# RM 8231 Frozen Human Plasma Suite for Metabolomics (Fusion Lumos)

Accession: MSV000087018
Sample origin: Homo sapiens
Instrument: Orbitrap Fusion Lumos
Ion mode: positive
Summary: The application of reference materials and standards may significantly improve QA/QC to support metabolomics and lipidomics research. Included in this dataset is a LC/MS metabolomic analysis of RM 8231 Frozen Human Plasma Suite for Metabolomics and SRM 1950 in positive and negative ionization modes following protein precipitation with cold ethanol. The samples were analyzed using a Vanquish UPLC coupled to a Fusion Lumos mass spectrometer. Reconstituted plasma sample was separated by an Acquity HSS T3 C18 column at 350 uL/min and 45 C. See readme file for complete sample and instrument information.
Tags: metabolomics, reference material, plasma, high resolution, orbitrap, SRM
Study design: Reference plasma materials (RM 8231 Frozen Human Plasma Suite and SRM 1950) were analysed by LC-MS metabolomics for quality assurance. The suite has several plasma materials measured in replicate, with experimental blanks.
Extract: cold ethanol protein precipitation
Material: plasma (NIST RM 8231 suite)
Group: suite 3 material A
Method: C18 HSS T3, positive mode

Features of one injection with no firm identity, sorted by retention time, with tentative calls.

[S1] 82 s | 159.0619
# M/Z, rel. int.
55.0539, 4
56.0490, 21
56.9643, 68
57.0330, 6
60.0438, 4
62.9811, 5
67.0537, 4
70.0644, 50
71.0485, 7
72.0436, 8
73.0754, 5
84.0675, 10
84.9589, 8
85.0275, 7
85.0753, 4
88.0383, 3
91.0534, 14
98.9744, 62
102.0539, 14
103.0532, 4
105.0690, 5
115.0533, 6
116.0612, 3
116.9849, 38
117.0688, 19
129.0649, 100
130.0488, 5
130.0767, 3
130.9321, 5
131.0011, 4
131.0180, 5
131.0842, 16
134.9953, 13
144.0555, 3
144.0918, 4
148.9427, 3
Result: By mass alone: 130.0488 C5H8NO3+, 129.0649 C5H9N2O2+, 102.0539 C4H8NO2+, 85.0275 C4H5O2+, 56.0490 C3H6N+.

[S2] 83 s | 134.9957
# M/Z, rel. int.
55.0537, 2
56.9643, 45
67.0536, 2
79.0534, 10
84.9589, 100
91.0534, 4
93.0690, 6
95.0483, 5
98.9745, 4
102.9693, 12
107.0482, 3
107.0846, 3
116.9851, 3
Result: Probably not a sample metabolite as such: calcium adduct ion, CaC2H7O4+.

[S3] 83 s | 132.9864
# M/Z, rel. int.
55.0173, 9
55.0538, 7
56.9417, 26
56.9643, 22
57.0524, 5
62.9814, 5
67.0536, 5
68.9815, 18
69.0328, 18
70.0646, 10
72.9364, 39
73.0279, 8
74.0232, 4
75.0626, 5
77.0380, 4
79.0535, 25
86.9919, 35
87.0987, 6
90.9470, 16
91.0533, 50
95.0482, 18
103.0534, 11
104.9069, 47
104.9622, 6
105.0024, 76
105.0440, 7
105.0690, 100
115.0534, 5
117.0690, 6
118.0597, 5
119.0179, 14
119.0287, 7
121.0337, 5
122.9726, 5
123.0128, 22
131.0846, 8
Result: No annotation.
